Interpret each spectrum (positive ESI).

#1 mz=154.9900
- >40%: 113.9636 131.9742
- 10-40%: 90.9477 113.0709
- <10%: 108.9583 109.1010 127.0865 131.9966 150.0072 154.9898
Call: Likely inorganic or metal-containing ion. Observed at 3.8 min.

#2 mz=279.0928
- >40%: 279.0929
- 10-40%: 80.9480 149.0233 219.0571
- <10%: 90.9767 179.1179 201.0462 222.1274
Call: Ion formula probably C18H16OP+. This scan alone may not settle the call. Observed at 3.8 min.

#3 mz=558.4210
- >40%: 117.0910 [C6H13O2+] 175.1329 [C9H19O3+]
- 10-40%: 115.0754 [C6H11O2+] 233.1747 [C12H25O4+]
- <10%: 99.0806 [C6H11O+] 101.0961 [C6H13O+] 157.1224 159.1380 251.1860 291.2145 447.3466 448.3500 541.3934
Call: Tentatively PPG (9), CC(O)COC(C)COC(C)COC(C)COC(C)COC(C)COC(C)COC(C)COC(C)CO (C27H56O10, [M+NH4]+). Observed at 4.0 min.
Candidates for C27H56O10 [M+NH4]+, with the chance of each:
PPG (9), CC(O)COC(C)COC(C)COC(C)COC(C)COC(C)COC(C)COC(C)COC(C)CO: 0.67
none of these: 0.33

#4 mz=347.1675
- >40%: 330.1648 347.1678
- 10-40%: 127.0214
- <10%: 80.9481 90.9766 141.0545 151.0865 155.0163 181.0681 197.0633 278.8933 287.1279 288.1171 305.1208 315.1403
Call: Mass differences fit CH4O to 315.1403. Ranked ion formulas (unconfirmed): C20H27O3S+ (71% of fragment height). Observed at 4.0 min.

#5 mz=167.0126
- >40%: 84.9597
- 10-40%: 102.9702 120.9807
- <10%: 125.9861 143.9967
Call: Likely inorganic or metal-containing ion. Observed at 3.9 min.

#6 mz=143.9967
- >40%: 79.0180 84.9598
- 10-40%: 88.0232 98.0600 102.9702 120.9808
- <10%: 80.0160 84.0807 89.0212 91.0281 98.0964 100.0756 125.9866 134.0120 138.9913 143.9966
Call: Reads as calcium adduct ion (CaC3H6NO3+). Observed at 3.8 min.

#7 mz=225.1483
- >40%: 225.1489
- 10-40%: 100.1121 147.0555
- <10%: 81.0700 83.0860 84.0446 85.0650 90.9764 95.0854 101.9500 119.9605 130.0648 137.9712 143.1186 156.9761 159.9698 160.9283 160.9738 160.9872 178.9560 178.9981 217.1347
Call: Composition C13H21O3+; not identified further. This scan alone may not settle the call. Observed at 3.9 min.

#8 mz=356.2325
- >40%: 356.2328 [precursor]
- 10-40%: 191.0813 [C10H11N2O2+] 259.1434 [C15H19N2O2+ loss of C6H11N]
- <10%: 80.9478 81.0699 [C6H9+] 84.0808 [C5H10N+] 86.0962 [C5H12N+] 102.0914 [C5H12NO+] 116.1067 [C6H14NO+] 120.0808 [C8H10N+] 123.1166 [C9H15+] 145.0493 159.0921 [C10H11N2+] 165.0910 [C10H13O2+] 174.1148 192.1489 [C11H18N3+] 193.1382 200.1455 202.1067 302.1939 314.2114 [C20H28NO2+ loss of CH2N2] 339.2065 [C21H27N2O2+ loss of NH3]
Call: Ion formula probably C21H30N3O2+. Observed at 3.9 min.

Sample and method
Species: Homo sapiens
Instrument: Q Exactive
Method: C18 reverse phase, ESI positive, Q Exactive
Material: tooth powder
Clinical group: no disease reported
Extract: methanol-water (1:1)
Dataset: phase2 1000 teeth
